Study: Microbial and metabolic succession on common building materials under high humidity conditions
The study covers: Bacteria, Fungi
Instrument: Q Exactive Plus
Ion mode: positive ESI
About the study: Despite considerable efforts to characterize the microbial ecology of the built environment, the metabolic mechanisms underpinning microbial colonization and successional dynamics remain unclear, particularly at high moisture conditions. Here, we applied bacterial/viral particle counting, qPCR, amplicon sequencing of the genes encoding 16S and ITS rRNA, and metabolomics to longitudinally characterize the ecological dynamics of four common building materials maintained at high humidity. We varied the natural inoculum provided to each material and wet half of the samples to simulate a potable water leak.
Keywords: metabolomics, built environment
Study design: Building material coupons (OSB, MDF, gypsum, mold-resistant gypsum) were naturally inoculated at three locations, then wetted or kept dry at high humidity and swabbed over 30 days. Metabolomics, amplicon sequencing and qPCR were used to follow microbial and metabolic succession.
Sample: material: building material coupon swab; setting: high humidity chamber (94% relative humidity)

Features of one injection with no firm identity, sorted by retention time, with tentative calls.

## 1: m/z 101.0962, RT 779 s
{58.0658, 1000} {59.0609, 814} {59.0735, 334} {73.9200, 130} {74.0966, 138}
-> Low-mass fragments fit 59.0609 C2H7N2+, 58.0658 C3H8N+. No formula scored well. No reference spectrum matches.

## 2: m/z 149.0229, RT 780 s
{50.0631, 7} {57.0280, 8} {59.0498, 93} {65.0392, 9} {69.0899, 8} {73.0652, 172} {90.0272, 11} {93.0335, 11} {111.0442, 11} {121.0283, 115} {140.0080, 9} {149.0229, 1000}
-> Ion formula C8H5O3+; adduct and structure open. A better scan would help confirm this.

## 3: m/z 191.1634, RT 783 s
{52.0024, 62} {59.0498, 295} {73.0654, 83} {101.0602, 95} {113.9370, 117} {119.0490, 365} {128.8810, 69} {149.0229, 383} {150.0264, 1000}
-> Tentative composition C10H23O3+. Some main peaks are unassigned, so the spectrum may be mixed.
